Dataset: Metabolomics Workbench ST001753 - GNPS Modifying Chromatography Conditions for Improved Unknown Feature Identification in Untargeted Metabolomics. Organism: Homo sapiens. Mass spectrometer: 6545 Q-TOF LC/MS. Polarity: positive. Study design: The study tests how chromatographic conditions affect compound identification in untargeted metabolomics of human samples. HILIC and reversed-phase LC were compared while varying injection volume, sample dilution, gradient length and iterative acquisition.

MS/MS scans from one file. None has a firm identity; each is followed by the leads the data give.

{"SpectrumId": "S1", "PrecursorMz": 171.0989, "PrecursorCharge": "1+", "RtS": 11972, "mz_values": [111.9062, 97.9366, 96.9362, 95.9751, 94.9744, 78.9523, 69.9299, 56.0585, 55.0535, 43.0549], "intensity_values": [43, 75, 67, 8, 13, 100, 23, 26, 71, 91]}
Fragments with one fitting formula: 55.0535 C4H7+, 43.0549 C3H7+.

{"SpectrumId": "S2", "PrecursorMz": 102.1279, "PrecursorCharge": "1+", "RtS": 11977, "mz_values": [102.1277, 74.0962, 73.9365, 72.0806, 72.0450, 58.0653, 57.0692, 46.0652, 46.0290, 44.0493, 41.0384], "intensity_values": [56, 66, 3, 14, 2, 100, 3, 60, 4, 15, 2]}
[M+H]+ of C6H15N, probably Triethylamine, CCN(CC)CC. Class: Organonitrogen compounds.
Candidates for C6H15N [M+H]+, with the chance of each: Triethylamine, CCN(CC)CC (0.80); something else (0.20)
Peak formulas, by exact mass: 44.0493 C2H6N+ (loss of C4H10); 46.0652 C2H8N+ (loss of C4H8); 58.0653 C3H8N+ (loss of C3H8); 72.0806 C4H10N+ (loss of C2H6); 74.0962 C4H12N+ (loss of C2H4); 102.1277 C6H16N+ precursor

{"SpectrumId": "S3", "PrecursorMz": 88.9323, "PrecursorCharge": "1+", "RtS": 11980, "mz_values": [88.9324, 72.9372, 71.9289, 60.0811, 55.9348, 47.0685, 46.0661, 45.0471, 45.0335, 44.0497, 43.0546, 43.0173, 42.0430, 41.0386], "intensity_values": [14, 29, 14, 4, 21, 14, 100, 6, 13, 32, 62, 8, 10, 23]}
Likely iron adduct ion: FeHO2+.

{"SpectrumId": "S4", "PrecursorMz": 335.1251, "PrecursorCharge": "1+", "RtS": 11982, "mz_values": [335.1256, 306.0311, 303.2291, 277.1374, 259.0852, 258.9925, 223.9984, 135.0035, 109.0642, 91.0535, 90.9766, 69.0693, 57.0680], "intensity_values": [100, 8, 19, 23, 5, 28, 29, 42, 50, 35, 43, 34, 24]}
Fragments with one fitting formula: 91.0535 C7H7+, 69.0693 C5H9+. Often a marker: 91.0535 (benzyl or tropylium); isomers are possible.

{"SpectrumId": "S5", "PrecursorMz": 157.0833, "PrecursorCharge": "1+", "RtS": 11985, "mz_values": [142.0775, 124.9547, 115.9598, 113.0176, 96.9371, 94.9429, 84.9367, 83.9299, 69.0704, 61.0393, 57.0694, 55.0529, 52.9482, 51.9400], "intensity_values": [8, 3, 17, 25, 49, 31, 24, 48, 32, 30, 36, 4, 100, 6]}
Likely inorganic or metal-containing ion.

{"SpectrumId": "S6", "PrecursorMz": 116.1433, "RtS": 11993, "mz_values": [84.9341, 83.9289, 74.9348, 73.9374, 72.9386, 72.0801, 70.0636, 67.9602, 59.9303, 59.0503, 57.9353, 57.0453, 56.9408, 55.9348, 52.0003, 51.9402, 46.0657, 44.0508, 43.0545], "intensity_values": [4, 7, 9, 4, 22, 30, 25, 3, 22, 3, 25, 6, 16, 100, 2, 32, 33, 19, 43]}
Ion C7H18N+, likely [M+H]+ of C7H17N; structure open. Much of the strong signal is not assigned to this ion.

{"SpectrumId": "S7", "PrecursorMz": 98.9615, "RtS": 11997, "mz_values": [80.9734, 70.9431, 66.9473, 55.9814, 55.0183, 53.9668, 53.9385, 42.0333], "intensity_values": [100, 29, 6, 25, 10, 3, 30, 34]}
Likely inorganic or metal-containing ion.

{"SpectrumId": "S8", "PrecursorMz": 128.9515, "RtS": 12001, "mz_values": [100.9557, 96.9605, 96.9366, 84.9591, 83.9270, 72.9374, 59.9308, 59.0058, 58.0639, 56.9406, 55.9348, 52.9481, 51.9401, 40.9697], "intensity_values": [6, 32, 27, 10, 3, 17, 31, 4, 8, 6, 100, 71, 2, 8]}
Likely inorganic or metal-containing ion.

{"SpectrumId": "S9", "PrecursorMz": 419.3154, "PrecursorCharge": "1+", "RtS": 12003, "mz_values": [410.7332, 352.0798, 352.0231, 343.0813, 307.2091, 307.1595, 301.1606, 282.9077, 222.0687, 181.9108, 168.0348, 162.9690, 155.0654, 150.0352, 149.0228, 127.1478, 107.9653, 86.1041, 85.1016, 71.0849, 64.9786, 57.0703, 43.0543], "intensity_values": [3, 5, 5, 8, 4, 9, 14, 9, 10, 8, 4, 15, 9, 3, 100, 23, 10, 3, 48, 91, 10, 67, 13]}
[M+H]+ of C26H42O4; a weak lead is Diisononyl phthalate, CC(C)CCCCCCOC(=O)c1ccccc1C(=O)OCCCCCCC(C)C or something close to it. Class: Benzene and substituted derivatives.
Candidates for C26H42O4 [M+H]+, with the chance of each: Diisononyl phthalate, CC(C)CCCCCCOC(=O)c1ccccc1C(=O)OCCCCCCC(C)C (0.67); Bis(3,5,5-trimethylhexyl) phthalate, CC(CCOC(=O)c1ccccc1C(=O)OCCC(C)CC(C)(C)C)CC(C)(C)C (0.08); something else (0.25)
Peak formulas, by exact mass: 43.0543 C3H7+; 57.0703 C4H9+; 71.0849 C5H11+; 85.1016 C6H13+; 127.1478 C9H19+; 149.0228 C8H5O3+

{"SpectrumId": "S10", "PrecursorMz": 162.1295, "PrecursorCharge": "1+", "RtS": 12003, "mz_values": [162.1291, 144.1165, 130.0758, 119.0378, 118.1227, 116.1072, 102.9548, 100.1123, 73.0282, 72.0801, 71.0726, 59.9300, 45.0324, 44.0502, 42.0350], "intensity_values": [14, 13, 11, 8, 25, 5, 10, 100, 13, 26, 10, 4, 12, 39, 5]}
Fragments with one fitting formula: 100.1123 C6H14N+, 72.0801 C4H10N+.

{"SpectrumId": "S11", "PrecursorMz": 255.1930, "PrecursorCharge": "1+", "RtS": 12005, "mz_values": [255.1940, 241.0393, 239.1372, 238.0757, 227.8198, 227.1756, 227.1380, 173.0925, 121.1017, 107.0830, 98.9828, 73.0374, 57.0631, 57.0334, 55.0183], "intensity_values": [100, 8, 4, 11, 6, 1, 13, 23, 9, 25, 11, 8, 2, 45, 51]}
Fragments with one fitting formula: 55.0183 C3H3O+.

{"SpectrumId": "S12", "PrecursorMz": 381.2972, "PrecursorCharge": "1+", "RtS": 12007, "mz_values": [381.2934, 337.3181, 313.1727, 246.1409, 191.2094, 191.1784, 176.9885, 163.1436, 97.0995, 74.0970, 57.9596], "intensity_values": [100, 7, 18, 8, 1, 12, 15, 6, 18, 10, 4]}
Fragments with one fitting formula: 163.1436 C7H19N2O2+, 74.0970 C4H12N+.

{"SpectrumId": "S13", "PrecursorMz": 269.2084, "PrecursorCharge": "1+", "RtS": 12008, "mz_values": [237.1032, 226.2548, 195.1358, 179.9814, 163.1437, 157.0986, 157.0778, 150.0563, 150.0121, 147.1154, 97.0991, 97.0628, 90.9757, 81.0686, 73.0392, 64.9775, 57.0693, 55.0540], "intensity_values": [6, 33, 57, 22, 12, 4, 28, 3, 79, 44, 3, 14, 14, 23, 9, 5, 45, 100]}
Fragments with one fitting formula: 163.1437 C7H19N2O2+, 57.0693 C4H9+, 55.0540 C4H7+.

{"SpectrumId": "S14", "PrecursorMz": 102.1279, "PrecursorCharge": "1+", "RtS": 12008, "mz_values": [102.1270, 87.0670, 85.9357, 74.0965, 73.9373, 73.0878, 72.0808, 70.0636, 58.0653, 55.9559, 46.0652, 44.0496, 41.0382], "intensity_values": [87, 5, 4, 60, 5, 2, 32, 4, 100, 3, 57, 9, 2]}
[M+H]+ of C6H15N, probably Triethylamine, CCN(CC)CC. Class: Organonitrogen compounds.
Candidates for C6H15N [M+H]+, with the chance of each: Triethylamine, CCN(CC)CC (0.80); something else (0.20)
Peak formulas, by exact mass: 44.0496 C2H6N+ (loss of C4H10); 46.0652 C2H8N+ (loss of C4H8); 58.0653 C3H8N+ (loss of C3H8); 72.0808 C4H10N+ (loss of C2H6); 74.0965 C4H12N+ (loss of C2H4); 102.1270 C6H16N+ precursor

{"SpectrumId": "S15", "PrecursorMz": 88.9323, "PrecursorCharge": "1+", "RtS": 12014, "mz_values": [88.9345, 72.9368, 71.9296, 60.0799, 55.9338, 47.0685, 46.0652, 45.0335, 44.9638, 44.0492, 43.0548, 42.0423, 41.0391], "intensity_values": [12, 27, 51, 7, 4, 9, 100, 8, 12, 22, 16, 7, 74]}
Likely iron adduct ion: FeHO2+.

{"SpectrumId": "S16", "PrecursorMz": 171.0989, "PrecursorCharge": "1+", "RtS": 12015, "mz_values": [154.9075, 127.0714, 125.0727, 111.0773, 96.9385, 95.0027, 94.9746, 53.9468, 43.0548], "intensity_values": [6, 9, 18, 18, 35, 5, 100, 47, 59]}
Mass differences fit C2H4O2 to 111.0773. Fragments with one fitting formula: 43.0548 C3H7+.
